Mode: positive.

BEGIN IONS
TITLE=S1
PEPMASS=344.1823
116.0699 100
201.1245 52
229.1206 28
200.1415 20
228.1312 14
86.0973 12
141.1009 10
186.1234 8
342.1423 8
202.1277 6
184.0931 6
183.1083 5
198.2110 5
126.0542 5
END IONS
Ion formula probably C15H26N3O6+. Likely class: Carboxylic acids and derivatives. Estimated probability 0.66. Eluted at 134 s.
Candidates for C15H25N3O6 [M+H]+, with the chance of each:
Asp-Ile-Pro, CCC(C)C(NC(=O)C(N)CC(=O)O)C(=O)N1CCCC1C(=O)O: 0.19
Asp-Leu-Pro, CC(C)CC(NC(=O)C(N)CC(=O)O)C(=O)N1CCCC1C(=O)O: 0.10
Glu-Val-Pro, CC(C)C(NC(=O)C(N)CCC(=O)O)C(=O)N1CCCC1C(=O)O: 0.05
Leu-Asp-Pro, CC(C)CC(N)C(=O)NC(CC(=O)O)C(=O)N1CCCC1C(=O)O: 0.04
not listed: 0.62
Assigned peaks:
116.0699: C5H10NO2+
126.0542: C6H8NO2+
141.1009: C7H13N2O+
184.0931: C4H14N3O5+ loss of C11H12O
186.1234: C8H16N3O2+ loss of C7H10O4
201.1245: C12H15N3+•
229.1206: C13H15N3O+•

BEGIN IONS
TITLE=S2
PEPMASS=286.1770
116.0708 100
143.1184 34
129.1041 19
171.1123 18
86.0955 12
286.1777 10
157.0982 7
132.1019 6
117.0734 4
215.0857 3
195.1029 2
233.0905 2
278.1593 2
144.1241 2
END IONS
C13H24N3O4+; most likely C13H23N3O4 as [M+H]+. No structure assigned. This scan alone may not settle the call. Estimated probability 0.83. Eluted at 134 s.
Candidates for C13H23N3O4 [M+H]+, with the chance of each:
Gly-Leu-Pro, CC(C)CC(NC(=O)CN)C(=O)N1CCCC1C(=O)O: 0.12
Gly-Ile-Pro, CCC(C)C(NC(=O)CN)C(=O)N1CCCC1C(=O)O: 0.10
CC(C)CC(N)C(=O)NCC(=O)N1CCCC1C(=O)O: 0.07
Ala-Val-Pro, CC(N)C(=O)NC(C(=O)N1CCCC1C(=O)O)C(C)C: 0.07
Val-Ala-Pro, CC(NC(=O)C(N)C(C)C)C(=O)N1CCCC1C(=O)O: 0.05
not listed: 0.59
Assigned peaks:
86.0955: C5H12N+
116.0708: C5H10NO2+ loss of C8H14N2O2
132.1019: C6H14NO2+ loss of C7H10N2O2
171.1123: C8H15N2O2+ loss of C5H9NO2
286.1777: precursor

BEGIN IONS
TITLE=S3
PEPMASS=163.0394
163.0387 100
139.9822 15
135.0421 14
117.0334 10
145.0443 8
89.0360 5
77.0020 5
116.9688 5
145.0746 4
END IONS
Ion formula probably C9H7O3+. Eluted at 135 s.

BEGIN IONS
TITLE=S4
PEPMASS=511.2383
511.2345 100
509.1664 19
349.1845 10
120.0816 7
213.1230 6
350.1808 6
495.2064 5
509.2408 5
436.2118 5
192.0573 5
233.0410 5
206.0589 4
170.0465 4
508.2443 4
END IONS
Precursor loses C6H10O5 to 349.1845. Formula: undetermined. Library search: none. Eluted at 135 s.

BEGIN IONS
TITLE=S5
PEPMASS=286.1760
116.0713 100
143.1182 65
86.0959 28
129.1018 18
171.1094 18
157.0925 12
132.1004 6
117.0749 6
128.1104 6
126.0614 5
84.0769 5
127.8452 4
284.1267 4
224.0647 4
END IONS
The ion is C13H24N3O4+. This scan alone may not settle the call. Eluted at 136 s.

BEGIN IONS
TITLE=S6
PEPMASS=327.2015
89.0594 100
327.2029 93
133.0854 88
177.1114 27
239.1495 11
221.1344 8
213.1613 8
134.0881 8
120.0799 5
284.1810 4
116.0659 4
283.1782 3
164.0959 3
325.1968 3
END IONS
Fragments with one fitting formula: 133.0854 C6H13O3+, 89.0594 C4H9O2+. Ranked ion formulas (unconfirmed): C14H31O8+ (score 0.36, explains 44%). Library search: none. Eluted at 138 s.

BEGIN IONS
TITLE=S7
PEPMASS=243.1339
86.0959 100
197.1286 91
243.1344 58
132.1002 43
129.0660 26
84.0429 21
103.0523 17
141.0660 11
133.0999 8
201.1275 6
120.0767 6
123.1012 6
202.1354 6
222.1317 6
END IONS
C11H19N2O4+; most likely C11H18N2O4 as [M+H]+. No structure assigned. Likely class: Carboxylic acids and derivatives. This scan alone may not settle the call. Estimated probability 0.74. Eluted at 138 s.
Assigned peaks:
86.0959: C5H12N+ loss of C6H7NO4
129.0660: C5H9N2O2+ loss of C6H10O2
133.0999: C10H13+ loss of CH6N2O4
141.0660: C6H9N2O2+ loss of C5H10O2
197.1286: C10H17N2O2+ loss of CH2O2
243.1344: precursor

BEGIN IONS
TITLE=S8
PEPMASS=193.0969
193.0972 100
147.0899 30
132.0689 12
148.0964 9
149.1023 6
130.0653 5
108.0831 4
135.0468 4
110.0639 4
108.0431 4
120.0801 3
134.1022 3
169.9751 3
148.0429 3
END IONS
Ion formula probably C10H13N2O2+. Eluted at 142 s.

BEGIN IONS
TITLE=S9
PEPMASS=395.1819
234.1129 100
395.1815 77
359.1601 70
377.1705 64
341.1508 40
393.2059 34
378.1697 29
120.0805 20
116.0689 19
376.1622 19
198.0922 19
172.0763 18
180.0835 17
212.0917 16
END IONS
Precursor loses H2O to 377.1705, 2 H2O to 359.1601. Fragments with one fitting formula: 120.0805 C8H10N+. Formula: undetermined. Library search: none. Eluted at 142 s.

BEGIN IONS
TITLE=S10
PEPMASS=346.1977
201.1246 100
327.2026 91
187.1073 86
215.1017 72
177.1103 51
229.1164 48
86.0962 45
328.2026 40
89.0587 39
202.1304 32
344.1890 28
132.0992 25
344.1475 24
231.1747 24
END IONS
Ion formula probably C15H28N3O6+. This scan alone may not settle the call. Eluted at 143 s.

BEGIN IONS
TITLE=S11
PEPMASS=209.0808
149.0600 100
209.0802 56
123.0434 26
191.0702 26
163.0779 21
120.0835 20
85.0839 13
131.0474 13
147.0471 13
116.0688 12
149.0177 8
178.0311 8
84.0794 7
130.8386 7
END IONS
The ion is C11H13O4+. This scan alone may not settle the call. Estimated probability 0.98. Eluted at 145 s.
Candidates, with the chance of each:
5-(3,4-Dihydroxybenzyl)-4,5-dihydrofuran-2(3H)-one, O=C1CCC(Cc2ccc(O)c(O)c2)O1 as [M+H]+: 0.29
4-Hydroxy-(3',4'-dihydroxyphenyl)-valeric acid, O=C(O)CCC(O)Cc1ccc(O)c(O)c1 as [M+H-H2O]+: 0.10
not listed: 0.61
Assigned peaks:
123.0434: C7H7O2+ loss of C4H6O2
149.0600: C9H9O2+ loss of C2H4O2
191.0702: C11H11O3+ loss of H2O
209.0802: precursor

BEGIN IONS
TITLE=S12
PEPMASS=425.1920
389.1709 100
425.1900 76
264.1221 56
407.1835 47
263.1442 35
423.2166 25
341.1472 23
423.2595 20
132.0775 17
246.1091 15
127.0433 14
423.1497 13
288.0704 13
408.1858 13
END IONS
C20H29N2O8+; most likely C20H28N2O8 as [M+H]+. No structure assigned. Likely class: Carboxylic acids and derivatives. This scan alone may not settle the call. Estimated probability 0.91. Eluted at 145 s.
Candidates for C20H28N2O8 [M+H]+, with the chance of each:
O=C(CNC(Cc1ccccc1)C(=O)N1CCCC1C(=O)O)C(O)C(O)C(O)CO (in silico): 0.10
O=C(O)C1CCCN1C(=O)C(Cc1ccccc1)NCC1(O)OC(CO)C(O)C1O (in silico): 0.04
not listed: 0.86
Assigned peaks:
264.1221: C14H18NO4+ loss of C6H11NO4
288.0704: C11H14NO8+ loss of C9H15N
341.1472: C19H21N2O4+ loss of CH8O4
389.1709: C20H25N2O6+ loss of 2 H2O
425.1900: precursor

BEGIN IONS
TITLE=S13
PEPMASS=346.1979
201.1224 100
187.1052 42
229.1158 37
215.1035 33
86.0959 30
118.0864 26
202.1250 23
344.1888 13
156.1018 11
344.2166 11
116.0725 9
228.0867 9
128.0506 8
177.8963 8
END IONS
Ion formula probably C15H28N3O6+. This scan alone may not settle the call. Estimated probability 0.75. Eluted at 145 s.
Candidates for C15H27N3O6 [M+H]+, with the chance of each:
Leu-Asp-Val, CC(C)CC(N)C(=O)NC(CC(=O)O)C(=O)NC(C(=O)O)C(C)C: 0.16
Ile-Asp-Val, CCC(C)C(N)C(=O)NC(CC(=O)O)C(=O)NC(C(=O)O)C(C)C: 0.06
Val-Asp-Leu, CC(C)CC(NC(=O)C(CC(=O)O)NC(=O)C(N)C(C)C)C(=O)O: 0.06
Asp-Val-Leu, CC(C)CC(NC(=O)C(NC(=O)C(N)CC(=O)O)C(C)C)C(=O)O: 0.04
Val-Asp-Ile, CCC(C)C(NC(=O)C(CC(=O)O)NC(=O)C(N)C(C)C)C(=O)O: 0.04
not listed: 0.64
Assigned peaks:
86.0959: C5H12N+
118.0864: C5H12NO2+
156.1018: C8H14NO2+ loss of C7H14N2O4
201.1224: C9H17N2O3+ loss of C6H11NO3
228.0867: C10H14NO5+ loss of C5H14N2O

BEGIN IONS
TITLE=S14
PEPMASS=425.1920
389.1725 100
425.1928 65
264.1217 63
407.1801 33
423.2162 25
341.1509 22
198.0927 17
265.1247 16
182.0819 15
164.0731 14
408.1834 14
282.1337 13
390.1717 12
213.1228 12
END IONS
The ion is C20H29N2O8+. This scan alone may not settle the call. Eluted at 146 s.

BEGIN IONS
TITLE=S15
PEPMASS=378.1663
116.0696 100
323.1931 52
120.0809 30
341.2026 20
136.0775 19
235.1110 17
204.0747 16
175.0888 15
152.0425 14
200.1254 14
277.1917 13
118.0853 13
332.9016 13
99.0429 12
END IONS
Ion formula probably C18H24N3O6+. Eluted at 146 s.

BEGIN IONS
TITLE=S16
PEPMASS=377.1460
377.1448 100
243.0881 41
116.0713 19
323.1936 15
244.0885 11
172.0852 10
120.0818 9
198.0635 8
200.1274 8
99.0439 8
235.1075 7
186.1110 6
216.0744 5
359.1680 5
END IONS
Tentatively Riboflavin, Cc1cc2nc3c(=O)[nH]c(=O)nc-3n(CC(O)C(O)C(O)CO)c2cc1C (C17H20N4O6, [M+H]+). Eluted at 149 s.

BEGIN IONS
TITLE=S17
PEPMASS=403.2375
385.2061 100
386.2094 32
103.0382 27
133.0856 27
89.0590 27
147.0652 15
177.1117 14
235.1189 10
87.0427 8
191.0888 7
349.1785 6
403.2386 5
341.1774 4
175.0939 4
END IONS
Probably not a sample metabolite as such: magnesium adduct ion, MgC14H36N4O6Na+. Estimated probability 0.73. Eluted at 150 s.

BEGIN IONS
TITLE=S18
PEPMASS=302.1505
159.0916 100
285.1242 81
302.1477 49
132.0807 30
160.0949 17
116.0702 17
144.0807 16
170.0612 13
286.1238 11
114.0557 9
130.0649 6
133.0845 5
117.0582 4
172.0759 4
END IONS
[M+H]+ of C16H19N3O3; a weak lead is trp-pro, NC(Cc1c[nH]c2ccccc12)C(=O)N1CCCC1C(=O)O or something close to it. Likely class: Carboxylic acids and derivatives. This scan alone may not settle the call. Estimated probability 0.69. Eluted at 151 s.
Candidates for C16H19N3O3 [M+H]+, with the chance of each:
trp-pro, NC(Cc1c[nH]c2ccccc12)C(=O)N1CCCC1C(=O)O: 0.39
NC(Cc1cc2ccccc2[nH]1)C(=O)N1CCCC1C(=O)O: 0.04
not listed: 0.57
Assigned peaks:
116.0702: C5H10NO2+ loss of C11H10N2O
130.0649: C9H8N+ loss of C7H12N2O3
132.0807: C9H10N+ loss of C7H10N2O3
144.0807: C10H10N+ loss of C6H10N2O3
159.0916: C10H11N2+ loss of C6H9NO3
172.0759: C11H10NO+ loss of C5H10N2O2
302.1477: precursor

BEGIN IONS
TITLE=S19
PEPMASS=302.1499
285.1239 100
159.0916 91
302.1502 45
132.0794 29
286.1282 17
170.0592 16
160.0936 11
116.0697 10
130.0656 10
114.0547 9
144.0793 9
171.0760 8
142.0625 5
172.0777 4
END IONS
The ion is C16H20N3O3+. This scan alone may not settle the call. Estimated probability 0.97. Eluted at 152 s.
Assigned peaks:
114.0547: C5H8NO2+ loss of C11H12N2O
116.0697: C5H10NO2+ loss of C11H10N2O
130.0656: C9H8N+ loss of C7H12N2O3
132.0794: C9H10N+ loss of C7H10N2O3
144.0793: C10H10N+ loss of C6H10N2O3
159.0916: C10H11N2+ loss of C6H9NO3
170.0592: C11H8NO+ loss of C5H12N2O2
171.0760: C7H11N2O3+ loss of C9H9N
302.1502: precursor

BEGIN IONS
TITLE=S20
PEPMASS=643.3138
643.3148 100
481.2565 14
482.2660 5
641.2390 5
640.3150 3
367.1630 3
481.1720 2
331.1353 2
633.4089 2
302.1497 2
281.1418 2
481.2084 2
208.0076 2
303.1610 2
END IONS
Ion formula probably C26H52NaO16+. This scan alone may not settle the call. Eluted at 154 s.

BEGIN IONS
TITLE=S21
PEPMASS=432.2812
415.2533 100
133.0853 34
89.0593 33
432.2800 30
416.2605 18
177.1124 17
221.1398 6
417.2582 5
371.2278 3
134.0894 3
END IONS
Likely Nonaethylene glycol, OCCOCCOCCOCCOCCOCCOCCOCCOCCO (C18H38O10, [M+NH4]+). Likely class: Organooxygen compounds. Estimated probability 0.87. Eluted at 154 s.
Candidates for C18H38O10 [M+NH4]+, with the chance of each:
Nonaethylene glycol, OCCOCCOCCOCCOCCOCCOCCOCCOCCO: 0.87
not listed: 0.13
Assigned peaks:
89.0593: C4H9O2+ from *CCOCCO
133.0853: C6H13O3+ from *CCOCCOCCO
177.1124: C8H17O4+ from *CCOCCOCCOCCO
415.2533: C18H39O10+ loss of NH3
432.2800: precursor

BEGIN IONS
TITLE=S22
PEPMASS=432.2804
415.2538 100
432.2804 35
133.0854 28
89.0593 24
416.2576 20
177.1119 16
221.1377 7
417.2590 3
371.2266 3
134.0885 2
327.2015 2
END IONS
Likely Nonaethylene glycol, OCCOCCOCCOCCOCCOCCOCCOCCOCCO (C18H38O10, [M+NH4]+). Likely class: Organooxygen compounds. Estimated probability 0.87. Eluted at 155 s.
Candidates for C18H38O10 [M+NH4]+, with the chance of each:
Nonaethylene glycol, OCCOCCOCCOCCOCCOCCOCCOCCOCCO: 0.87
not listed: 0.13
Assigned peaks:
89.0593: C4H9O2+ from *CCOCCO
133.0854: C6H13O3+ from *CCOCCOCCO
177.1119: C8H17O4+ from *CCOCCOCCOCCO
221.1377: C10H21O5+ from *CCOCCOCCOCCOCCO
415.2538: C18H39O10+ loss of NH3
432.2804: precursor

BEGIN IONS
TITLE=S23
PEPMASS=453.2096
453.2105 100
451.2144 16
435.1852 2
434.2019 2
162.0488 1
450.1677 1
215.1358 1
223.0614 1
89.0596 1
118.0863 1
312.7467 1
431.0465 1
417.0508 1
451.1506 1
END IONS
Fragments with one fitting formula: 118.0863 C5H12NO2+, 89.0596 C4H9O2+. Formula: undetermined. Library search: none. Eluted at 155 s.

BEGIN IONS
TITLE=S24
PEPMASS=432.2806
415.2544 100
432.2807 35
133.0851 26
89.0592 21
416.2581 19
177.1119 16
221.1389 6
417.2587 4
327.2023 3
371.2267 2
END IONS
The ion is C18H42NO10+. Eluted at 157 s.

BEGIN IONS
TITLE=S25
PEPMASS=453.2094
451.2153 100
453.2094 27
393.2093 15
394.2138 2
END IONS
The ion is C18H38KO10+. Another ion of the same compound would help confirm this. Some main peaks are unassigned, so the spectrum may be mixed. Eluted at 157 s.

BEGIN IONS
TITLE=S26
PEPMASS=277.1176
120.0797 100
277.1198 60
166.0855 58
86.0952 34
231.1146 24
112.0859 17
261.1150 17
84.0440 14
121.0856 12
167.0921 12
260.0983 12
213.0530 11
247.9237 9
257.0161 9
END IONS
Fragments with one fitting formula: 167.0921 C7H11N4O+, 112.0859 C5H10N3+, 84.0440 C4H6NO+. Formula: undetermined. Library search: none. Eluted at 157 s.

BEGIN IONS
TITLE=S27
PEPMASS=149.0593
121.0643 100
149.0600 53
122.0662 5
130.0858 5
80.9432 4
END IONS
C9H9O2+; most likely C9H8O2 as [M+H]+. No structure assigned. Estimated probability 0.71. Eluted at 159 s.
Assigned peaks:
121.0643: C8H9O+ loss of CO
149.0600: precursor

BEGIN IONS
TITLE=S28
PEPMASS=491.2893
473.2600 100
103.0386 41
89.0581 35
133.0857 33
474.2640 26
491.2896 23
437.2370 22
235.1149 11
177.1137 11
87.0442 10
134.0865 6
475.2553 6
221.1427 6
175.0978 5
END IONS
Fragments with one fitting formula: 133.0857 C6H13O3+, 103.0386 C4H7O3+, 87.0442 C4H7O2+. Formula: undetermined. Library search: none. Eluted at 164 s.

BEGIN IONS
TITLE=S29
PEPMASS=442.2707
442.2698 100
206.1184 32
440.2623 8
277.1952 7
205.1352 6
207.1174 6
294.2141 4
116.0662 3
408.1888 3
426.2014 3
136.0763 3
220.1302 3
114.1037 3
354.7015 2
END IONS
The ion is C25H36N3O4+. This scan alone may not settle the call. Eluted at 165 s.

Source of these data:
Organism: Homo sapiens
Mass spectrometer: maXis
Study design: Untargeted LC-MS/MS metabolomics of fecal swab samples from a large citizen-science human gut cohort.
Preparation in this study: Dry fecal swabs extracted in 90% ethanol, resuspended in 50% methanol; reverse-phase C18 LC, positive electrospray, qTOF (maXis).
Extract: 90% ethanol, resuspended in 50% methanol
Material: feces
Clinical group: healthy
Study: AmericanGut3K dataset
MassIVE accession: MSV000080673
